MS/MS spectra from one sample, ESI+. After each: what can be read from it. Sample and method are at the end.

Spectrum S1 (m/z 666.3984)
83.048: 9 C5H7O+; 107.050: 12; 117.093: 7; 145.101: 9 C11H13+; 157.105: 7; 159.078: 6; 173.098: 12; 175.071: 5; 175.131: 8; 177.127: 42 C12H17O+
183.115: 5 C14H15+; 195.117: 9 C15H15+; 197.129: 6; 199.111: 7 C14H15O+; 209.135: 9; 225.127: 6 C16H17O+; 249.162: 17 C19H21+; 267.174: 35 C19H23O+; 277.157: 39 C20H21O+; 295.168: 100 C20H23O2+
296.170: 12; 313.177: 10 C20H25O3+; 327.190: 7; 355.189: 17 C22H27O4+; 471.288: 6 C32H39O3+; 489.295: 16; 589.351: 16 C37H49O6+ (C2H7NO2 lost); 613.467: 6
Tentative composition C39H56NO8+. tR 13.4 min.

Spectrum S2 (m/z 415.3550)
95.087: 8; 101.097: 10; 137.131: 21 C10H17+; 161.131: 13 C12H17+; 163.148: 7 C12H19+; 175.149: 8; 179.143: 7 C12H19O+; 187.145: 5; 189.162: 7 C14H21+; 215.182: 11
229.193: 46 C17H25+; 229.233: 6; 233.190: 7 C16H25O+; 241.195: 21 C18H25+; 242.198: 8; 245.194: 8; 247.203: 74 C17H27O+; 248.211: 8; 255.210: 7 C19H27+; 259.203: 46 C18H27O+
260.204: 7; 273.214: 8; 297.259: 9; 301.257: 7; 379.298: 7; 397.342: 27; 398.349: 13; 415.357: 100 precursor
Tentative composition C28H47O2+. A better scan would help confirm this. tR 13.5 min.

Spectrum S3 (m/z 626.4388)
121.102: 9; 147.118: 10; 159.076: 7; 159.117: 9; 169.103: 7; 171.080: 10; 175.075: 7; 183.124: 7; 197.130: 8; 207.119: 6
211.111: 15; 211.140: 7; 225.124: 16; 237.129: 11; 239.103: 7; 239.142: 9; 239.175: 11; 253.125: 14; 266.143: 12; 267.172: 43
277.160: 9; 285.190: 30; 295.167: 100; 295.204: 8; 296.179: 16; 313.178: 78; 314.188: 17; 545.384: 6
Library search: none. No confident formula. Fragments with one fitting formula: 159.117 C12H15+. tR 13.6 min.

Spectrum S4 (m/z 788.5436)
81.071: 1; 109.063: 2; 119.085: 1; 153.091: 1; 177.789: 1; 184.073: 100 C5H15NO4P+; 185.077: 3; 193.052: 1; 203.176: 1; 213.057: 1
337.103: 2; 397.127: 2; 441.371: 1; 754.542: 4; 770.539: 9; 771.557: 1; 788.542: 39 precursor
Probably PS 36:2, C42H78NO10P, as [M+H]+. tR 13.6 min.

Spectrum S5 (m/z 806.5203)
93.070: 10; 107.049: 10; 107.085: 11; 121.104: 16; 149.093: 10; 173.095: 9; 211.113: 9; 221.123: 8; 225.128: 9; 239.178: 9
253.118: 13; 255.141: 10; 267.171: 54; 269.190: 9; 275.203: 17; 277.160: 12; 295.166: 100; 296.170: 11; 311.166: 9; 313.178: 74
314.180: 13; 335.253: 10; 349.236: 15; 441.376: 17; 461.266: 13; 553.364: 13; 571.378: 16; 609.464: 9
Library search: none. No confident formula. Fragments with one fitting formula: 107.085 C8H11+, 107.049 C7H7O+, 93.070 C7H9+. tR 13.9 min.

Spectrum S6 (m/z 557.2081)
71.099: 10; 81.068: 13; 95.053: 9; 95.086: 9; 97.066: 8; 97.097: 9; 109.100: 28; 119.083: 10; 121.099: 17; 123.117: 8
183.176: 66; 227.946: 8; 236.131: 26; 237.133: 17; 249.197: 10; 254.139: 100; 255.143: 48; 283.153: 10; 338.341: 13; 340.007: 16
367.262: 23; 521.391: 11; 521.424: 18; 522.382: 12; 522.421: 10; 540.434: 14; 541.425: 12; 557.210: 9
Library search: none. No confident formula. Fragments with one fitting formula: 123.117 C9H15+, 95.086 C7H11+. tR 14.2 min.

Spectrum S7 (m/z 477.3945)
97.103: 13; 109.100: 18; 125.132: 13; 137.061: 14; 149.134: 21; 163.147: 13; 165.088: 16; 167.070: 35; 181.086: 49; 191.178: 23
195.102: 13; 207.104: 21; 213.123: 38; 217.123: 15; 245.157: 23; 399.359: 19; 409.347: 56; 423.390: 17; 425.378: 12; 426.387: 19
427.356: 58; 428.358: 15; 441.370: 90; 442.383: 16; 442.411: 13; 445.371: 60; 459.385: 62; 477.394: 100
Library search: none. No confident formula. Precursor loses H2O to 459.385. Fragments with one fitting formula: 163.147 C12H19+, 125.132 C9H17+. tR 14.2 min.

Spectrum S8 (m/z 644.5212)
93.074: 11; 95.084: 15; 107.086: 14; 109.101: 27 C8H13+; 123.117: 9 C9H15+; 133.099: 17; 135.117: 13 C10H15+; 137.133: 9; 145.099: 12; 150.104: 21 C10H14O+•
151.111: 25 C10H15O+; 161.131: 10 C12H17+; 163.146: 17; 169.120: 12; 173.133: 12 C13H17+; 175.152: 9; 186.148: 11 C10H20NO2+; 187.154: 20; 215.181: 10; 229.194: 16 C17H25+
247.200: 10; 259.207: 19; 295.247: 12; 313.255: 10; 365.324: 13; 425.377: 21 C30H49O+; 441.372: 100 C30H49O2+; 442.382: 13
Tentative composition C40H70NO5+. tR 14.4 min.

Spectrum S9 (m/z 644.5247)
81.069: 5 C6H9+; 95.088: 6; 107.086: 6; 109.102: 13; 121.102: 6; 133.103: 8; 149.134: 5; 151.111: 8 C10H15O+; 161.134: 11; 169.121: 13 C10H17O2+
173.131: 10; 177.165: 9; 185.132: 5 C14H17+; 187.147: 6 C14H19+; 189.163: 7 C14H21+; 229.196: 13; 255.212: 8; 269.227: 5 C20H29+; 295.172: 6; 296.178: 6
313.178: 19 C20H25O3+; 314.182: 8; 383.328: 5 C27H43O+; 407.367: 6 C30H47+; 425.376: 8 C30H49O+; 441.372: 100 C30H49O2+; 442.371: 15; 591.494: 6 C37H67O5+ (C3H3N lost)
Ion C40H70NO5+, likely [M+NH4]+ of C40H66O5; structure open. Class: Prenol lipids. A better scan would help confirm this. tR 14.7 min.

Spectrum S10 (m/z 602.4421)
88.076: 3; 93.070: 2; 109.102: 2; 123.080: 3; 123.118: 2; 143.086: 2; 147.077: 3; 159.078: 2; 161.094: 2; 163.113: 4
171.080: 4 C12H11O+; 183.119: 4; 191.108: 3; 197.104: 3; 207.118: 6; 213.129: 3; 227.107: 3; 227.142: 4; 239.141: 2; 249.168: 3
267.170: 5; 277.162: 5 C13H25O6+; 285.187: 4; 295.165: 14; 296.167: 4; 313.179: 100 C20H25O3+; 313.241: 2; 314.181: 15
Ion C36H60NO6+, likely [M+NH4]+ of C36H56O6; structure open. tR 14.7 min.

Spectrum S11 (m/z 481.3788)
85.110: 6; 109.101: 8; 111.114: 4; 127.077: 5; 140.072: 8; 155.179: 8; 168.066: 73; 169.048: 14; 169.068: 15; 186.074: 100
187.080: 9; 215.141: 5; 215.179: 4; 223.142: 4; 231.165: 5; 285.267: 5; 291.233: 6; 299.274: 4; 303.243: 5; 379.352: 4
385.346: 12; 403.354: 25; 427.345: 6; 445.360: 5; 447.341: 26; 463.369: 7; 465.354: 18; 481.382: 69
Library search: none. No confident formula. Fragments with one fitting formula: 155.179 C11H23+, 109.101 C8H13+. tR 14.8 min.

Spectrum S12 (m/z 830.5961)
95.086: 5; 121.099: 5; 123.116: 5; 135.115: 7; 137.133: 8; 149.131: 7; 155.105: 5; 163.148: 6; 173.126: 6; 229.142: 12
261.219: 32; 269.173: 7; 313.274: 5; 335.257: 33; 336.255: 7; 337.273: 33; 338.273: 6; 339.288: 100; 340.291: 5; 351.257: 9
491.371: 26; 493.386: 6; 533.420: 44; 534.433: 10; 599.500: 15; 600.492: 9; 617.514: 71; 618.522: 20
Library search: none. No confident formula. Fragments with one fitting formula: 163.148 C12H19+, 137.133 C10H17+, 123.116 C9H15+. tR 14.9 min.

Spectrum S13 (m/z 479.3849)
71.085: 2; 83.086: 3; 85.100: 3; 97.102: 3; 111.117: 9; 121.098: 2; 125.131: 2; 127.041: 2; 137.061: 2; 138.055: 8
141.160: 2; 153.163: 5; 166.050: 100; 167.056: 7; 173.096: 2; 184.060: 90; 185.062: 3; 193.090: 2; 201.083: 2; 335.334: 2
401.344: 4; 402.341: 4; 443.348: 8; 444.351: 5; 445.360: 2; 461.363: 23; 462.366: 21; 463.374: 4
Composition C31H52NaO2+; not identified further. This ion alone may not settle the call. Much of the strong signal is not assigned to this ion. tR 15.4 min.

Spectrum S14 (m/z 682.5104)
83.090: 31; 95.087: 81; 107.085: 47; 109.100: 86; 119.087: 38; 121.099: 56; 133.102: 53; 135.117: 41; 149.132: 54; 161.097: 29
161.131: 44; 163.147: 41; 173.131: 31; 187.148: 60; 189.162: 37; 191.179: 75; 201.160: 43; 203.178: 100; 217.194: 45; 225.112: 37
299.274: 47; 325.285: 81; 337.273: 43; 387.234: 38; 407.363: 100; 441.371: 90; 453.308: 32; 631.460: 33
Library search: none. No confident formula. Fragments with one fitting formula: 163.147 C12H19+, 149.132 C11H17+, 135.117 C10H15+, 109.100 C8H13+, 107.085 C8H11+. tR 15.4 min.

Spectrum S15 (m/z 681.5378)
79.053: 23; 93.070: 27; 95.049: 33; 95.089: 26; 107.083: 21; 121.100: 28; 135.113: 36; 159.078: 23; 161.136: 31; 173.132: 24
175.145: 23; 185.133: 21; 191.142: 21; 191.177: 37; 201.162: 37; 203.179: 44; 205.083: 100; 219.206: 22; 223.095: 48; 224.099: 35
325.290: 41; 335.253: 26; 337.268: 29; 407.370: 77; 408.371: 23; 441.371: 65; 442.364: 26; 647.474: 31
Tentative composition C39H73N2O7+. This ion alone may not settle the call. tR 15.4 min.

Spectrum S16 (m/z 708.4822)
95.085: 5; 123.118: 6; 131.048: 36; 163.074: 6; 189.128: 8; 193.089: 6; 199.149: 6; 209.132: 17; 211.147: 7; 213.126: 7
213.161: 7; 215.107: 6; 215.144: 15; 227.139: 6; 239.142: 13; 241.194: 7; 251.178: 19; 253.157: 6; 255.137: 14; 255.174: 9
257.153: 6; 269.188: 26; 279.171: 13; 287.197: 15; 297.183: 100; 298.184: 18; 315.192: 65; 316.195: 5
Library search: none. No confident formula. Fragments with one fitting formula: 95.085 C7H11+. tR 15.4 min.

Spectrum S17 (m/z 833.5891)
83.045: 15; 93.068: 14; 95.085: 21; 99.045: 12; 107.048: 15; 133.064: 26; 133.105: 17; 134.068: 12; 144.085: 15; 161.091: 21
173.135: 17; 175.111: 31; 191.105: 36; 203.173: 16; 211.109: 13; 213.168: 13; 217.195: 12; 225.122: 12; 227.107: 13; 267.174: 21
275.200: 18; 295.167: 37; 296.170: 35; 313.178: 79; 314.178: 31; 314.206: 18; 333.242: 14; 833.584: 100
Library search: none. No confident formula. Fragments with one fitting formula: 161.091 C6H13N2O3+, 95.085 C7H11+. tR 15.5 min.

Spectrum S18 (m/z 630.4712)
121.100: 7; 133.100: 8; 137.097: 6 C9H13O+; 157.103: 7; 159.080: 8 C11H11O+; 163.115: 6; 171.084: 11; 197.094: 7 C14H13O+; 197.130: 12; 199.111: 6 C14H15O+
211.112: 9 C15H15O+; 225.130: 18; 227.141: 9 C16H19O+; 239.146: 13; 239.183: 6; 249.160: 6; 253.124: 21; 255.140: 7; 267.172: 41; 277.157: 17 C20H21O+
285.183: 21 C19H25O2+; 295.167: 100 C20H23O2+; 295.207: 8; 296.169: 9; 313.179: 62 C20H25O3+; 314.181: 7; 335.254: 8; 441.378: 7
Tentative composition C38H64NO6+. tR 15.6 min.

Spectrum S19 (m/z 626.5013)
71.049: 10 C4H7O+; 95.086: 11; 107.087: 9; 109.097: 11; 111.081: 13 C7H11O+; 131.085: 11 C10H11+; 133.102: 11; 135.117: 15 C10H15+; 147.116: 22 C11H15+; 149.095: 42 C10H13O+
159.120: 13; 167.107: 21 C10H15O2+; 191.176: 13; 259.206: 50 C18H27O+; 275.198: 11 C18H27O2+; 299.259: 100 C21H33N+•; 325.282: 15; 333.240: 51 C21H33O3+; 335.259: 9; 343.294: 20
349.238: 14; 407.368: 28; 493.385: 17 C30H53O5+; 533.415: 19 C33H57O5+ (C3H11NO2 lost); 557.469: 11; 575.466: 26; 576.464: 11; 591.471: 11
Tentative composition C36H68NO7+. A better scan would help confirm this. tR 15.8 min.

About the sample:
Source given for the study: eudicotyledons
Acquired on: Maxis II q-TOF
Study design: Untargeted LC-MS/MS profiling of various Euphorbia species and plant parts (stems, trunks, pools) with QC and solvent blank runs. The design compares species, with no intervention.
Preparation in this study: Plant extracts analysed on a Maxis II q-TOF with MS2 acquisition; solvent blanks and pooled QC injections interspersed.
Data set: Various plant parts
MassIVE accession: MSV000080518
